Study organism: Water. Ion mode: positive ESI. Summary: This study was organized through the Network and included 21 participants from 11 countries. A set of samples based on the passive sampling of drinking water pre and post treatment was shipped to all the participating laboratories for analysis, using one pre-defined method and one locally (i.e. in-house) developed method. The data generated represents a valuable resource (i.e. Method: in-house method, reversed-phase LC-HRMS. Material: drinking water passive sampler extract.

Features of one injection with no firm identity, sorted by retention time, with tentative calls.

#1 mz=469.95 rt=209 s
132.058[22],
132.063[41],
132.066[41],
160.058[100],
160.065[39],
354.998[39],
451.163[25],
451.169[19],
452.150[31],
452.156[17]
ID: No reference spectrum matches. No confident formula. Low-mass fragments fit 132.066 C5H10NO3+.

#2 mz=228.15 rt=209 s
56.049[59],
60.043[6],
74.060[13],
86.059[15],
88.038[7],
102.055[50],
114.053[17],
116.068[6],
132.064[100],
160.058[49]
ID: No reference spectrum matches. No confident formula. Low-mass fragments fit 56.049 C3H6N+.

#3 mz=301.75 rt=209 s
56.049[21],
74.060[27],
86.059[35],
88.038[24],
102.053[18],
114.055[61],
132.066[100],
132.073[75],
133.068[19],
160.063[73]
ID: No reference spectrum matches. No confident formula. Low-mass fragments fit 74.060 C3H8NO+, 56.049 C3H6N+.

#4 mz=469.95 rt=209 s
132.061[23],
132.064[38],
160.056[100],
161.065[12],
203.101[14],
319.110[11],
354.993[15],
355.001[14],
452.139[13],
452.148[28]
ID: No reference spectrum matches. No confident formula.

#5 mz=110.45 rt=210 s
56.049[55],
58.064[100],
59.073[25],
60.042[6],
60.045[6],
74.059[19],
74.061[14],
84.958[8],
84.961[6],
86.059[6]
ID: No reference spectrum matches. No confident formula.

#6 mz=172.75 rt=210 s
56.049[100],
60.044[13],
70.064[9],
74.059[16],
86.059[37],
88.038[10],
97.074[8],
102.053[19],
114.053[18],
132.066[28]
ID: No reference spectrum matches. No confident formula.

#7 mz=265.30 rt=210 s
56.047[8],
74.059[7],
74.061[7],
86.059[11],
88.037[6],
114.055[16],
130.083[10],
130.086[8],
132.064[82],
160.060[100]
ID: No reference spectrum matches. No confident formula.

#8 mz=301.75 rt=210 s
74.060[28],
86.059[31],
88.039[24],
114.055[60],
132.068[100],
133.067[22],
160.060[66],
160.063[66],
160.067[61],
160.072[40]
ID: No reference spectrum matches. No confident formula. Low-mass fragments fit 88.039 C3H6NO2+, 74.060 C3H8NO+.

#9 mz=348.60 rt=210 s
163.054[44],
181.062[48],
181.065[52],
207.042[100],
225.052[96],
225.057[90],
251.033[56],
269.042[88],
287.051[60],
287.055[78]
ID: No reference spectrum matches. No confident formula.

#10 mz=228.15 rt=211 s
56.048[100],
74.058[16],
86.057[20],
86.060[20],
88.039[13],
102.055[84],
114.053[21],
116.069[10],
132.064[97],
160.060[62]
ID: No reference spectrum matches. No confident formula.

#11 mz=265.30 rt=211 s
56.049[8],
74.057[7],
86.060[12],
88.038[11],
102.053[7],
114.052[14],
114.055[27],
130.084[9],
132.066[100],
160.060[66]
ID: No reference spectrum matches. No confident formula. Low-mass fragments fit 56.049 C3H6N+.

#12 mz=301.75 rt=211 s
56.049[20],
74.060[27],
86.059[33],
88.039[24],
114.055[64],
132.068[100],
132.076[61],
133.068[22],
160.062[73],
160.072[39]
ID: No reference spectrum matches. No confident formula. Low-mass fragments fit 88.039 C3H6NO2+, 74.060 C3H8NO+, 56.049 C3H6N+.

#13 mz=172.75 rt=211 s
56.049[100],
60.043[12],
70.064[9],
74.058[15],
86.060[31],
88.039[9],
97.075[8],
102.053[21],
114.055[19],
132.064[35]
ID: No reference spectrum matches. No confident formula.

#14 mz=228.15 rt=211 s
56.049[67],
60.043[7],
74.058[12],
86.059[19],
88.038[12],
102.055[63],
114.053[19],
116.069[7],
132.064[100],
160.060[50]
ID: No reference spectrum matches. No confident formula. Low-mass fragments fit 56.049 C3H6N+.

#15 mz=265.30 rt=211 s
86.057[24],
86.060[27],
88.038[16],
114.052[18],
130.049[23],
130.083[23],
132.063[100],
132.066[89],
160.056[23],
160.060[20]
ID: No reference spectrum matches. No confident formula.
